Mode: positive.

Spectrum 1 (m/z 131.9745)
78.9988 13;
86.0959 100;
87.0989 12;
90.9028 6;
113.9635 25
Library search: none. Formula: undetermined. Precursor loses H2O to 113.9635. It comes off at 199 s.

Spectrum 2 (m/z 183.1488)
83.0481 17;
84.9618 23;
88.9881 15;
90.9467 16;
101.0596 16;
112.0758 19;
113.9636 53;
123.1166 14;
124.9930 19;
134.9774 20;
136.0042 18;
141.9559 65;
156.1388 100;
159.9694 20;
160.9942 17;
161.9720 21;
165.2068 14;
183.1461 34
Composition C10H19N2O+; not identified further. This scan alone may not settle the call. Much of the strong signal is not assigned to this ion. It comes off at 279 s.

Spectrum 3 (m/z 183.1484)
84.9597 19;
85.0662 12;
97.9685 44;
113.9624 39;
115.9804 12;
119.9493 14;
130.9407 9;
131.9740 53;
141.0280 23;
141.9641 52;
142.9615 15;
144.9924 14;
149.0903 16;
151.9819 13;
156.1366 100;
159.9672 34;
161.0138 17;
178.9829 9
Composition C10H19N2O+; not identified further. This scan alone may not settle the call. Much of the strong signal is not assigned to this ion. It comes off at 149 s.

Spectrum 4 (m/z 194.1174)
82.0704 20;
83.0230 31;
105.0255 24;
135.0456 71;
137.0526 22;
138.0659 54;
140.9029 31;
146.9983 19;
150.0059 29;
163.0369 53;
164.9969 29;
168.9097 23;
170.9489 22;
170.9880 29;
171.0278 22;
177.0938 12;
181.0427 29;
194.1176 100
Ion formula probably C11H16NO2+. This scan alone may not settle the call. Much of the strong signal is not assigned to this ion. It comes off at 267 s.

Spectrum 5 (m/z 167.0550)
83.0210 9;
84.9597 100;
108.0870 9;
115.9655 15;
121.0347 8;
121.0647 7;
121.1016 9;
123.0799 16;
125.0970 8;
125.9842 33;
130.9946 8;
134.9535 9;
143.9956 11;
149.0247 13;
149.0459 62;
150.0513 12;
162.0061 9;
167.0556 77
Ion formula probably C5H11O6+. Much of the strong signal is not assigned to this ion. It comes off at 199 s.

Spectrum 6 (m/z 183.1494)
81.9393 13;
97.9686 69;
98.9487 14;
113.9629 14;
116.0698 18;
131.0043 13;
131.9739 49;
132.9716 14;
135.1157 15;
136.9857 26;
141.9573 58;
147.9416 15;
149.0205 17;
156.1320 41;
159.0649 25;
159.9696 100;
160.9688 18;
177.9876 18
Composition C10H19N2O+; not identified further. This scan alone may not settle the call. Much of the strong signal is not assigned to this ion. It comes off at 148 s.

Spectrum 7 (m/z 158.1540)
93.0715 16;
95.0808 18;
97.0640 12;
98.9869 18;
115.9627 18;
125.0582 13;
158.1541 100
Ion formula probably C9H20NO+. It comes off at 329 s.

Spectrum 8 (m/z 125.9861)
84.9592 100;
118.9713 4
Likely inorganic or metal-containing ion. This scan alone may not settle the call. It comes off at 155 s.

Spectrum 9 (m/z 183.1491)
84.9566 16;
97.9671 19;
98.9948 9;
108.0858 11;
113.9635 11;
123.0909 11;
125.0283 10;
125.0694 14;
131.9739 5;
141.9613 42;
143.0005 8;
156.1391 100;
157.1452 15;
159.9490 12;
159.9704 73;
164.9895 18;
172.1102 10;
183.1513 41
C10H19N2O+; most likely C10H18N2O as [M+H]+. No structure assigned. Much of the strong signal is not assigned to this ion. It comes off at 308 s.

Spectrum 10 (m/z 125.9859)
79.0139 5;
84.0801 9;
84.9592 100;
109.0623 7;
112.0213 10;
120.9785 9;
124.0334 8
Probably not a sample metabolite as such: calcium adduct ion, CaC3H4NO2+. This scan alone may not settle the call. It comes off at 273 s.

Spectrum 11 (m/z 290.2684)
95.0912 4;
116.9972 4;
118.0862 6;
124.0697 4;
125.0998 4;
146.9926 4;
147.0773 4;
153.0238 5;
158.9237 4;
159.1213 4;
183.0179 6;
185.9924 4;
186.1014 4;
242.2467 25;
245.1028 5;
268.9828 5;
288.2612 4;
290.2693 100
Ion formula probably C16H36NO3+. It comes off at 363 s.

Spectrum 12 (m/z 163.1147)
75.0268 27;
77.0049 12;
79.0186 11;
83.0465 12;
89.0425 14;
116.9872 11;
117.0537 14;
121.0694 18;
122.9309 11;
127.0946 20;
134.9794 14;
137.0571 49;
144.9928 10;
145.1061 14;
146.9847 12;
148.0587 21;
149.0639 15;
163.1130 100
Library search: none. Formula: undetermined. Precursor loses 2 H2O to 127.0946. It comes off at 275 s.

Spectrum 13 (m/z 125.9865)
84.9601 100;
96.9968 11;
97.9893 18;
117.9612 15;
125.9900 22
Likely inorganic or metal-containing ion. It comes off at 254 s.

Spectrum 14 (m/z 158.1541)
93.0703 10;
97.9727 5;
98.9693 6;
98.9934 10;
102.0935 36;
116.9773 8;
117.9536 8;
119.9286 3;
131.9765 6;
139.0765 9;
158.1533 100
Ion formula probably C9H20NO+. It comes off at 320 s.

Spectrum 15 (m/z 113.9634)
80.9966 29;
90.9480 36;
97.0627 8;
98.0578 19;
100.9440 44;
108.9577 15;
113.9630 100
Probably not a sample metabolite as such: iron adduct ion, FeC2H4NO+. It comes off at 142 s.

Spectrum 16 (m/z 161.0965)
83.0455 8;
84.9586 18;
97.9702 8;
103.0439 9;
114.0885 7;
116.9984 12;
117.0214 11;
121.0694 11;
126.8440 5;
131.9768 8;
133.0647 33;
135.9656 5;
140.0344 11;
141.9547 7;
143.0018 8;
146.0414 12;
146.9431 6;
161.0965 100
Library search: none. Formula: undetermined. Precursor loses C2H4 to 133.0647. It comes off at 223 s.

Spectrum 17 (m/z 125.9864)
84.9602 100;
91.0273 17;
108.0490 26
Probably not a sample metabolite as such: calcium adduct ion, CaC3H4NO2+. This scan alone may not settle the call. It comes off at 274 s.

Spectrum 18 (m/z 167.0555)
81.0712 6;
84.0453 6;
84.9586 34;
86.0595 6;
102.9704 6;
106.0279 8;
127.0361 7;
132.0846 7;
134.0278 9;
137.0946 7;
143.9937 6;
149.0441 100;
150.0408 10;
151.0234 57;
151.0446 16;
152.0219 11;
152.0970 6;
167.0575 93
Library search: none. Formula: undetermined. Precursor loses H2O to 149.0441. It comes off at 198 s.

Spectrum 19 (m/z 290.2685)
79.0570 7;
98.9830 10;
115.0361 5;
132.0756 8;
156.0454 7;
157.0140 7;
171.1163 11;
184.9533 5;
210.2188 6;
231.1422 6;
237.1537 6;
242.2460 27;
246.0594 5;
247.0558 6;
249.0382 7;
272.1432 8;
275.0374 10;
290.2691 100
Ion formula probably C16H36NO3+. This scan alone may not settle the call. It comes off at 364 s.

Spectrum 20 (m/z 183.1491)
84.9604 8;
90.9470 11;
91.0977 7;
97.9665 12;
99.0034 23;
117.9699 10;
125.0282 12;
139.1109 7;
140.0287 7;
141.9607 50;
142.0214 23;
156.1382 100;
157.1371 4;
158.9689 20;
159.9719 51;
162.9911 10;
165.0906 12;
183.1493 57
Composition C10H19N2O+; not identified further. This scan alone may not settle the call. Much of the strong signal is not assigned to this ion. It comes off at 319 s.

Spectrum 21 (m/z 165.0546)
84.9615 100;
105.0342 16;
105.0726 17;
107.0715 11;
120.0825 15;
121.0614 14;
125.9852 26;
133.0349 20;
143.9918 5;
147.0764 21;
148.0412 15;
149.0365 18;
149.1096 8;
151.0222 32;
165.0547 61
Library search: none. Formula: undetermined. Precursor loses C2H4O2 to 105.0342. It comes off at 191 s.

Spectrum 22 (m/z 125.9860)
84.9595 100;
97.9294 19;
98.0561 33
Likely inorganic or metal-containing ion. This scan alone may not settle the call. It comes off at 287 s.

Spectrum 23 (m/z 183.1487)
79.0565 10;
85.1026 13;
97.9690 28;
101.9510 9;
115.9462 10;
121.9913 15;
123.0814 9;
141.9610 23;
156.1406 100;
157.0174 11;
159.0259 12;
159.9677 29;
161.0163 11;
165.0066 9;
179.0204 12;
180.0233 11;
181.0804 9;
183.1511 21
Composition C10H19N2O+; not identified further. This scan alone may not settle the call. Much of the strong signal is not assigned to this ion. It comes off at 345 s.

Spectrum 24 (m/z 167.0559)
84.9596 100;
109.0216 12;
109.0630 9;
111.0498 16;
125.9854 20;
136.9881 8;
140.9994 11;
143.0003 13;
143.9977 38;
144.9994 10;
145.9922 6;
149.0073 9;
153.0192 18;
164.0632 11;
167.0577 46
Ion formula probably C5H11O6+. Another ion of the same compound would help confirm this. Much of the strong signal is not assigned to this ion. It comes off at 200 s.

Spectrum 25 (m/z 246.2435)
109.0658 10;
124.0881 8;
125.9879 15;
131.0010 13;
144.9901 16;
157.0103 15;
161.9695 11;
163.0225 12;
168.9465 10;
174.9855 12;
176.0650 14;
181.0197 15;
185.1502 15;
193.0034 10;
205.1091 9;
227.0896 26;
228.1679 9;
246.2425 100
Ion formula probably C14H32NO2+. This scan alone may not settle the call. Much of the strong signal is not assigned to this ion. It comes off at 302 s.

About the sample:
MS platform: maXis 4G
Run type: blank
Study: Nobel twin study blood plasma
Tags: blood, serum, twins, NAFLD, Cirrhosis
MassIVE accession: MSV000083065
